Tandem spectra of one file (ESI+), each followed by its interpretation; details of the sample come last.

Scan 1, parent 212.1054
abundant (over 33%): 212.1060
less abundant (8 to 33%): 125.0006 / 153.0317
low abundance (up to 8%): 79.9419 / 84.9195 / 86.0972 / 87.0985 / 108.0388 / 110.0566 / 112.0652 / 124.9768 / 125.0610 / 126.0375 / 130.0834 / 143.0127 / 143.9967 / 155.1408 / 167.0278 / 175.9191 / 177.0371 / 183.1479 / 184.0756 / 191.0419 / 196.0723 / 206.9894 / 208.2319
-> Likely 2-[ethoxy(hydroxy)phosphoryl]oxyethyl-trimethylazanium, CCOP(=O)(O)OCC[N+](C)(C)C (C7H19NO4P, [M]+). This scan alone may not settle the call. (p = 0.74). tR 20 s.
Annotated peaks: 212.1060 = C7H19NO4P+ precursor; 196.0723 = C6H15NO4P+ (CH4 lost); 153.0317 = C4H10O4P+ from *CCOP(=O)(O)OCC; 125.0006 = C2H6O4P+ (C5H13N lost); 86.0972 = C5H12N+ (C2H7O4P lost)
Candidates for C7H19NO4P [M]+, with the chance of each: 2-[ethoxy(hydroxy)phosphoryl]oxyethyl-trimethylazanium, CCOP(=O)(O)OCC[N+](C)(C)C 0.74; not listed 0.26

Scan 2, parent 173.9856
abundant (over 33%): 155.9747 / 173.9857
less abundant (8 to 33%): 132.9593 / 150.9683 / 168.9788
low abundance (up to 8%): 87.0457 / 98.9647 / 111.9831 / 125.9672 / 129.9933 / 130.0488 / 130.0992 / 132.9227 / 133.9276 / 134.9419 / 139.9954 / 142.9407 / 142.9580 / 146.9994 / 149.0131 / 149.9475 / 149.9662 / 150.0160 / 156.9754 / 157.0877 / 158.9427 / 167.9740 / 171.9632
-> Likely inorganic or metal-containing ion. (p = 0.80). tR 44 s.

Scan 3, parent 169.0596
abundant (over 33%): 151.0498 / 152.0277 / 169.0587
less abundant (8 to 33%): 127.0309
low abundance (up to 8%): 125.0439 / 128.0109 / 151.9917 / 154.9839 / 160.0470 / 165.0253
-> The ion is C5H10N2NaO3+. This scan alone may not settle the call. tR 16 s.

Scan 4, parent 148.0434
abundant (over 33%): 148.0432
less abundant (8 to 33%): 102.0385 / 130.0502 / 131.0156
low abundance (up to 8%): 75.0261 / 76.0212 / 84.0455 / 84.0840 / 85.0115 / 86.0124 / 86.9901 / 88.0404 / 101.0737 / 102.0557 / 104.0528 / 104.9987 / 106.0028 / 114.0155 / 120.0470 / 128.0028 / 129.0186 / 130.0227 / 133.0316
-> Likely formula C5H9NO2S ([M+H]+, ion C5H10NO2S+). Class: Carboxylic acids and derivatives. (p = 0.83). tR 24 s.
Annotated peaks: 148.0432 = C5H10NO2S+ precursor; 131.0156 = C5H7O2S+ (NH3 lost); 120.0470 = C4H10NOS+ (CO lost); 104.0528 = C4H10NS+ (CO2 lost); 102.0557 = C4H8NO2+ (CH2S lost); 88.0404 = C3H6NO2+ (C2H4S lost); 86.9901 = C3H3OS+ (C2H7NO lost); 85.0115 = C4H5S+ (CH5NO2 lost); 84.0455 = C4H6NO+ (CH4OS lost); 76.0212 = C2H6NS+ (C3H4O2 lost); 75.0261 = C3H7S+ (C2H3NO2 lost)

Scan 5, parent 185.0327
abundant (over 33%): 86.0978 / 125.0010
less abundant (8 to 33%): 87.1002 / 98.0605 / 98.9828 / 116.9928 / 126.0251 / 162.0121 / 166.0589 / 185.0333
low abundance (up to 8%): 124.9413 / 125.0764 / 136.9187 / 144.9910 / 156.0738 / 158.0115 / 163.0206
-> Best ion formula, uncertain: C5H10KN2O3+. This ion alone may not settle the call. (p = 0.51). tR 18 s.
Annotated peaks: 185.0333 = C5H10KN2O3+ precursor; 125.0010 = C4H6KO2+ (CH4N2O lost); 98.9828 = C2H4KO2+ (C3H6N2O lost); 98.0605 = C5H8NO+ (H2KNO2 lost)

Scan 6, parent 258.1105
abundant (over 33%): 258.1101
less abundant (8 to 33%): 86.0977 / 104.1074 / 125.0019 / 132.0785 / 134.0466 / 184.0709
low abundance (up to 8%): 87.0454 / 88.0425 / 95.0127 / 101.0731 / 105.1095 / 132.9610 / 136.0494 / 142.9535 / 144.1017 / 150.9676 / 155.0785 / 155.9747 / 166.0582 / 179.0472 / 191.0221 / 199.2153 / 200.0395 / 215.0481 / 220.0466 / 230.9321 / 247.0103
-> Best ion formula, uncertain: C8H21NO6P+. Class: Glycerophospholipids. (p = 0.89). tR 19 s.
Annotated peaks: 258.1101 = C8H21NO6P+ precursor; 179.0472 = C6H12O4P+ (C2H9NO2 lost); 144.1017 = C7H14NO2+ (CH7O4P lost); 104.1074 = C5H14NO+ (C3H7O5P lost)

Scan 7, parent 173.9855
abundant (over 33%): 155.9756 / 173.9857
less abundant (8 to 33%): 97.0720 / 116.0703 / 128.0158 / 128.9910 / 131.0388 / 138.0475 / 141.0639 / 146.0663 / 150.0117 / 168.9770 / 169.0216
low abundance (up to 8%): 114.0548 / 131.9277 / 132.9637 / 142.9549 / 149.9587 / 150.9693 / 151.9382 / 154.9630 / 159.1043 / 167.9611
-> Best ion formula, uncertain: C5H4NO4S+. This scan alone may not settle the call. tR 110 s.

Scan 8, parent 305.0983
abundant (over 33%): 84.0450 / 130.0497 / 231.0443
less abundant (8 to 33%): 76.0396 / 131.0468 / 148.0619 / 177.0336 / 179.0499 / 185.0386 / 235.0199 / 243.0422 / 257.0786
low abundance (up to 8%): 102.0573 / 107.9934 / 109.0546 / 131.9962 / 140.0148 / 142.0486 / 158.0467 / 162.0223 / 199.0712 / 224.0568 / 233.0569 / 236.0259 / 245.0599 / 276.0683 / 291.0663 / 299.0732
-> Likely formula C11H16N2O8 ([M+H]+, ion C11H17N2O8+). (p = 0.88). tR 42 s.
Annotated peaks: 235.0199 = C6H7N2O8+ (C5H10 lost); 233.0569 = C11H9N2O4+ (H8O4 lost); 199.0712 = C8H11N2O4+ (C3H6O4 lost); 185.0386 = C3H9N2O7+ (C8H8O lost); 142.0486 = C6H8NO3+ (C5H9NO5 lost); 130.0497 = C5H8NO3+ (C6H9NO5 lost); 107.9934 = CH2NO5+ (C10H15NO3 lost); 84.0450 = C4H6NO+; 76.0396 = C2H6NO2+
Candidates for C11H16N2O8 [M+H]+, with the chance of each: spaglumic acid, CC(=O)NC(CC(=O)O)C(=O)NC(CCC(=O)O)C(=O)O 0.13; CC(=O)NC(CC(=O)NC(CCC(=O)O)C(=O)O)C(=O)O 0.08; not listed 0.79

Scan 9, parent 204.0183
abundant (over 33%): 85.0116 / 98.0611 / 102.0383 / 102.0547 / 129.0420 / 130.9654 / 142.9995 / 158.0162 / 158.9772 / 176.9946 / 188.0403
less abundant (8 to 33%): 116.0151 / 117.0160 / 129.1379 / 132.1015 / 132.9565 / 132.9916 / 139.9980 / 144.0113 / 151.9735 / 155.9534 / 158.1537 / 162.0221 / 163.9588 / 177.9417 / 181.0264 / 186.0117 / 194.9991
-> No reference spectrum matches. No formula scored well. tR 34 s.

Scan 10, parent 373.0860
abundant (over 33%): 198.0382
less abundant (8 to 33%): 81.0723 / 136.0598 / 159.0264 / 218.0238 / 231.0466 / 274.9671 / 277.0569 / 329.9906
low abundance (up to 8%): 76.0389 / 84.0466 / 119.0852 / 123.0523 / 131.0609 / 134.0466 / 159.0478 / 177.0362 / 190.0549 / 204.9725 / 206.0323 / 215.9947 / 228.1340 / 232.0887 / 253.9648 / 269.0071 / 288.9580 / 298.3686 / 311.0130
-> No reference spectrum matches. Ranked ion formulas (unconfirmed): C18H17N2O5S+, score 0.08. Fragments with one fitting formula: 119.0852 C9H11+, 76.0389 C2H6NO2+. tR 26 s.

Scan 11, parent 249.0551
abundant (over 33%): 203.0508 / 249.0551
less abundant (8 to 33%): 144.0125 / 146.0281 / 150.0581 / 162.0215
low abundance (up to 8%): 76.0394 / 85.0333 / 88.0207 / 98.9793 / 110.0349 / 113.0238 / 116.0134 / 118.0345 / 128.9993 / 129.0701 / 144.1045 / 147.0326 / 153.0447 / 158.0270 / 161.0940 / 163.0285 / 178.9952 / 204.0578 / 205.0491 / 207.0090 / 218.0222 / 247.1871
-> The ion is C8H13N2O5S+. This scan alone may not settle the call. tR 31 s.

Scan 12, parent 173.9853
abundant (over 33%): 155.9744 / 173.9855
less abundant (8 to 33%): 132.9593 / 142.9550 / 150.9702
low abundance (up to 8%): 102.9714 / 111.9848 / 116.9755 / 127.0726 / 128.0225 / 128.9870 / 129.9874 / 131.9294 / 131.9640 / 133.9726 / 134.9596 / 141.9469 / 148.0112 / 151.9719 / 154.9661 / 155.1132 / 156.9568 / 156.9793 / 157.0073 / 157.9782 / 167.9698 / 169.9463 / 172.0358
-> Likely inorganic or metal-containing ion. (p = 0.80). tR 77 s.

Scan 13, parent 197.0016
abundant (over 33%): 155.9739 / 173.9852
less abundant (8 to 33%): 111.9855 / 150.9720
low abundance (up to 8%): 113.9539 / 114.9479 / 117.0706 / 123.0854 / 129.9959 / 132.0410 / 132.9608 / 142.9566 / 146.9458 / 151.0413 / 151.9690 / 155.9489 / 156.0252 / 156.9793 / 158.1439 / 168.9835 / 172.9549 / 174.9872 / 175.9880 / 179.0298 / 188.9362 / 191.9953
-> Likely inorganic or metal-containing ion. (p = 0.80). tR 66 s.

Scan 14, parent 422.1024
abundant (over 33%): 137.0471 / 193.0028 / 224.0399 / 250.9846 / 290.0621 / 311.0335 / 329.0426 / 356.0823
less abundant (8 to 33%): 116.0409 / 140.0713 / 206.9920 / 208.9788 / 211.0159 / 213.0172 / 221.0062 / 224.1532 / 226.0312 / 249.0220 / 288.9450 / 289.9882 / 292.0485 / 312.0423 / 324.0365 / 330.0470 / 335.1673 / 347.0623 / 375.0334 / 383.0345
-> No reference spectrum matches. Ranked ion formulas (unconfirmed): C18H20N3O7S+, score 0.17. Precursor loses C5H8O4 to 290.0621. Fragments with one fitting formula: 140.0713 C7H10NO2+. tR 63 s.

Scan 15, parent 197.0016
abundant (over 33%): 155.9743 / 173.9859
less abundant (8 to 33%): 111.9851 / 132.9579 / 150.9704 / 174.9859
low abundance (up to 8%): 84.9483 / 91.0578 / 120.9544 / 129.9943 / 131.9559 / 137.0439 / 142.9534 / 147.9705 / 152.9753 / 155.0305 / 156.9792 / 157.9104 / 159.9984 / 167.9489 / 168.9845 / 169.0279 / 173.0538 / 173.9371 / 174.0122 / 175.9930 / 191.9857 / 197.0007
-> Likely inorganic or metal-containing ion. (p = 0.80). tR 33 s.

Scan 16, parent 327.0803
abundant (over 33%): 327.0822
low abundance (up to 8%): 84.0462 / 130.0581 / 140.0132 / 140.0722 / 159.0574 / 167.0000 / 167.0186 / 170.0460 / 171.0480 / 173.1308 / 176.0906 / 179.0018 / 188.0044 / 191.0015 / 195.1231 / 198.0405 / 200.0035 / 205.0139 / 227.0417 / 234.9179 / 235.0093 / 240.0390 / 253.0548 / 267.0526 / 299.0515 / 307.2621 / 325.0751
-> Best ion formula, uncertain: C11H16N2NaO8+. This scan alone may not settle the call. tR 37 s.

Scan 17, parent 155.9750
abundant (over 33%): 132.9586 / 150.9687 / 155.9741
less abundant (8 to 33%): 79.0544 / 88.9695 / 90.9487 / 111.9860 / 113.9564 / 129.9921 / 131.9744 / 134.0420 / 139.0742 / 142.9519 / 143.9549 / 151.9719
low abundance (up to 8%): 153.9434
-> Likely inorganic or metal-containing ion. (p = 0.80). tR 104 s.

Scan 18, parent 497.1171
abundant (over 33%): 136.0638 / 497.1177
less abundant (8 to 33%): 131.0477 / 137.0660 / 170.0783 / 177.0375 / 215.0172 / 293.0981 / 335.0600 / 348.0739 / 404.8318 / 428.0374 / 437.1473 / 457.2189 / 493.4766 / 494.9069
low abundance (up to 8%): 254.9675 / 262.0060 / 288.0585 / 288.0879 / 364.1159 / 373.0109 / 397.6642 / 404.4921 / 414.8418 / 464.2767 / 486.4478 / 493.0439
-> Best ion formula, uncertain: C18H22N6O9P+. (p = 0.65). tR 105 s.
Candidates for C18H21N6O9P [M+H]+, with the chance of each: 2-Amino-3-hydroxy-4-methylbenzoyl-AMP, Cc1ccc(C(=O)OP(=O)(O)OCC2OC(n3cnc4c(N)ncnc43)C(O)C2O)c(N)c1O 0.43; Cc1ncc(COP(=O)(O)OC2C(CO)OC(n3cnc4c(N)ncnc43)C2O)c(C=O)c1O 0.03; not listed 0.54

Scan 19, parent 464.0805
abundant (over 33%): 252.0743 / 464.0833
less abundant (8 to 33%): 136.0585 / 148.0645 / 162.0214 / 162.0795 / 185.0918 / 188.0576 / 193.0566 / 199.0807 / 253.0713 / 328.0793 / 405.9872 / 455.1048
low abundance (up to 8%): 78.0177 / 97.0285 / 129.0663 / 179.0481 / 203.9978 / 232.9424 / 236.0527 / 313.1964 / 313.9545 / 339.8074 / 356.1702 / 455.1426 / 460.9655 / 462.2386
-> [M+H]+ of C14H18N5O11P; best candidate, uncertain: N(6)-(1,2-dicarboxyethyl)-AMP, O=C(O)CC(Nc1ncnc2c1ncn2C1OC(COP(=O)(O)O)C(O)C1O)C(=O)O. Class: Purine nucleotides. (p = 0.60). tR 100 s.
Annotated peaks: 464.0833 = C14H19N5O11P+ precursor; 193.0566 = C4H9N4O5+; 129.0663 = C5H9N2O2+; 97.0285 = C5H5O2+; 78.0177 = CH4NO3+
Candidates for C14H18N5O11P [M+H]+, with the chance of each: N(6)-(1,2-dicarboxyethyl)-AMP, O=C(O)CC(Nc1ncnc2c1ncn2C1OC(COP(=O)(O)O)C(O)C1O)C(=O)O 0.60; not listed 0.40

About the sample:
Sample origin: Mus musculus
Mass spectrometer: maXis
Data set: CalTech murine model autism study
Accession: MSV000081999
